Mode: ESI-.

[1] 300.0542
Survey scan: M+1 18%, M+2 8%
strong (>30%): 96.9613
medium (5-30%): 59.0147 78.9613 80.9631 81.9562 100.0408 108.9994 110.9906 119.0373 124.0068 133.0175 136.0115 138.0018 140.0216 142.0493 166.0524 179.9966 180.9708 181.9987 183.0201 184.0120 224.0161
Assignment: Low-mass fragments fit 59.0147 C2H3O2-. tR 6.9 min.

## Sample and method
Organism or sample type: Haliotis discus hannai
Acquired on: ABI Sciex 5600 TripleTOF
Treatment: 31 °C acute heat for 3 hours
Method: negative ion mode, HILIC
Material: hepatopancreas
Acclimation: 30 °C for 62 days
Sample metadata: chromatography: HILIC; Acquity UPLC BEH Amide (100 x 2.1mm, 1.7µm); heat exposure: group H exposure to 31°C for 3hours
Study: Metabolomics Adaptation of Juvenile Pacific Abalone Haliotis discus hannai to Heat Stress
Accession: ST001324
